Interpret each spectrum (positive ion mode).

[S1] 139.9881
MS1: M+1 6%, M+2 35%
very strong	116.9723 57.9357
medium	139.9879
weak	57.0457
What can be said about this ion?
Reads as inorganic or metal-containing ion. This scan alone may not settle the call. (p = 0.78). Eluted at 12.8 min. Energy setting: 60.

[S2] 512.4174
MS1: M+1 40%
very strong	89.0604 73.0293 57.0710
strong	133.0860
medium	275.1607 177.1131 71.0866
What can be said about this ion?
Tentatively Dodecylheptaglycol, CCCCCCCCCCCCOCCOCCOCCOCCOCCOCCOCCO or a related isomer (C26H54O8, [M+NH4]+). Class: Organooxygen compounds. (p = 0.69). Eluted at 12.8 min. Energy setting: 60.
Ranked candidates for C26H54O8 [M+NH4]+: Dodecylheptaglycol, CCCCCCCCCCCCOCCOCCOCCOCCOCCOCCOCCO 0.69; something else 0.31

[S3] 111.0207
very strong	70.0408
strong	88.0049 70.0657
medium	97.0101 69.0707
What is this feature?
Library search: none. No confident formula. Eluted at 13.0 min. Energy setting: 60.

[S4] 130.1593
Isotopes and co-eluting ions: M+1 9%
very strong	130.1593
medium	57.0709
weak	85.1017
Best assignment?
Ion formula C8H20N+; adduct and structure open. Class: Organonitrogen compounds. This scan alone may not settle the call. (p = 0.98). Eluted at 12.8 min. Energy setting: 60.

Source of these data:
Source: Rattus norvegicus
Mass spectrometer: Thermo Q Exactive Orbitrap
This injection: time: 2 weeks; material: feces; treatment: normal saline (CCl4 model control); health: CCl4-induced liver fibrosis; sample source: normal saline
Dataset: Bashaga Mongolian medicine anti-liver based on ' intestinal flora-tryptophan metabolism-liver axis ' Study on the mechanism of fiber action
